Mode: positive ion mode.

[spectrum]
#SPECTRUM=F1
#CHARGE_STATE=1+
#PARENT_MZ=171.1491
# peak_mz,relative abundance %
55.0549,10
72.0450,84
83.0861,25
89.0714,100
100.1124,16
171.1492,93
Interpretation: Ion C9H19N2O+, likely [M+H]+ of C9H18N2O; structure open. (p = 0.90). Observed at 10.4 min.
Structure candidates for C9H18N2O [M+H]+, most likely first: 3-Cyclohexyl-1,1-dimethylurea, CN(C)C(=O)NC1CCCCC1 (15%) | other (85%)
Annotated peaks: 55.0549 C4H7+ | 72.0450 C3H6NO+ | 83.0861 C6H11+ | 89.0714 C3H9N2O+ | 100.1124 C6H14N+ | 171.1492 C9H19N2O+ (precursor)

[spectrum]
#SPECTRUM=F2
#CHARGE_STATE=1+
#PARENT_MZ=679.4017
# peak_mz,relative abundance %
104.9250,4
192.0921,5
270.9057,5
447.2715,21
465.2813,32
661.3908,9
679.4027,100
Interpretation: [M+Na]+ of C35H60O11; a weak lead is Monensin B, COC(C(C)C(=O)O)C(C)C1OC2(CCC(C)(C3CCC(C)(C4OC(C5OC(O)(CO)C(C)CC5C)CC4C)O3)O2)CC(O)C1C or something close to it. Class: Fatty Acyls. (p = 0.51). Observed at 10.4 min.
Structure candidates for C35H60O11 [M+Na]+, most likely first: Monensin B, COC(C(C)C(=O)O)C(C)C1OC2(CCC(C)(C3CCC(C)(C4OC(C5OC(O)(CO)C(C)CC5C)CC4C)O3)O2)CC(O)C1C (28%) | other (72%)
Annotated peaks: 447.2715 C24H40NaO6+ | 465.2813 C24H42NaO7+ | 661.3908 C35H58NaO10+ | 679.4027 C35H60NaO11+ (precursor)

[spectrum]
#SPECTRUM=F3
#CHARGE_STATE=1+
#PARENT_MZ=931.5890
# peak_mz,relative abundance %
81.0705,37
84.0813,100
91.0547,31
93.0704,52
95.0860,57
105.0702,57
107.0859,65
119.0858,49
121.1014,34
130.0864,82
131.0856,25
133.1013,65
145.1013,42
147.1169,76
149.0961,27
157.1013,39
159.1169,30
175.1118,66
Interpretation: [M+NH4]+ of C51H79NO13, probably Rapamycin, COC1CC2CCC(C)C(O)(O2)C(=O)C(=O)N2CCCCC2C(=O)OC(C(C)CC2CCC(O)C(OC)C2)CC(=O)C(C)C=C(C)C(O)C(OC)C(=O)C(C)CC(C)C=CC=CC=C1C. Class: Peptidomimetics. (p = 0.78). Observed at 10.4 min.
Structure candidates for C51H79NO13 [M+NH4]+, most likely first: Rapamycin, COC1CC2CCC(C)C(O)(O2)C(=O)C(=O)N2CCCCC2C(=O)OC(C(C)CC2CCC(O)C(OC)C2)CC(=O)C(C)C=C(C)C(O)C(OC)C(=O)C(C)CC(C)C=CC=CC=C1C (78%) | Seco Rapamycin, COC(CC1CCC(C)C(O)(C(=O)C(=O)N2CCCCC2C(=O)O)O1)C(C)=CC=CC=CC(C)CC(C)C(=O)C(OC)C(O)C(C)=CC(C)C(=O)C=CC(C)CC1CCC(O)C(OC)C1 (4%) | other (18%)
Annotated peaks: 81.0705 C6H9+ | 84.0813 C5H10N+ tetrahydropyridinium (piperidine type) | 91.0547 C7H7+ | 93.0704 C7H9+ | 95.0860 C7H11+ | 105.0702 C8H9+ | 107.0859 C8H11+ | 119.0858 C9H11+ | 121.1014 C9H13+ | 130.0864 C6H12NO2+ | 131.0856 C10H11+ | 133.1013 C10H13+ | 145.1013 C11H13+ | 147.1169 C11H15+ | 149.0961 C10H13O+ | 157.1013 C12H13+ | 159.1169 C12H15+ | 175.1118 C12H15O+

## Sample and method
Mass spectrometer: Q Exactive HF
Preparation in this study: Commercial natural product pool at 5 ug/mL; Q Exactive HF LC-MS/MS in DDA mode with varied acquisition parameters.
Method: DDA, MS2 resolution 30K
Material: commercial natural products pool
Dose: 5 ug/mL
Data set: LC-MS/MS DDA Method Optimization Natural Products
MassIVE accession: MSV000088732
